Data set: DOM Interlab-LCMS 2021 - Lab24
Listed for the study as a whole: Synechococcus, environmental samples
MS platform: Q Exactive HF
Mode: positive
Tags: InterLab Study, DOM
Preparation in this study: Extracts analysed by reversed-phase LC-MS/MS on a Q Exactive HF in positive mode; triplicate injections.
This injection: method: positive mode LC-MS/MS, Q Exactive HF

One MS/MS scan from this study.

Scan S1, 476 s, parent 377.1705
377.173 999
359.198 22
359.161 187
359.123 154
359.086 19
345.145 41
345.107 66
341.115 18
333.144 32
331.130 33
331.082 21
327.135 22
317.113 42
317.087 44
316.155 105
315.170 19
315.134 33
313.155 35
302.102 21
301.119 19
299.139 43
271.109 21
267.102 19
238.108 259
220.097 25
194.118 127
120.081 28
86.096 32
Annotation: Ion formula probably C19H25N2O6+. Confidence 0.52.
Annotated peaks: 86.096 C5H12N+; 120.081 C8H10N+; 194.118 C11H16NO2+; 220.097 C12H14NO3+; 238.108 C12H16NO4+; 267.102 C17H15O3+; 299.139 C17H19N2O3+ (C2H6O3 lost); 301.119 C16H17N2O4+ (C3H8O2 lost); 302.102 C16H16NO5+ (C3H9NO lost); 313.155 C18H21N2O3+ (CH2O2 + H2O lost); 315.134 C17H19N2O4+ (C2H6O2 lost); 315.170 C18H23N2O3+ (CH2O3 lost); 316.155 C18H22NO4+ (CH3NO2 lost); 317.113 C16H17N2O5+ (C3H8O lost); 327.135 C18H19N2O4+ (CH6O2 lost); 331.130 C17H19N2O5+ (C2H6O lost); 333.144 C17H21N2O5+ (C2H4O lost); 345.145 C18H21N2O5+ (CH4O lost); 359.161 C19H23N2O5+ (H2O lost); 377.173 precursor
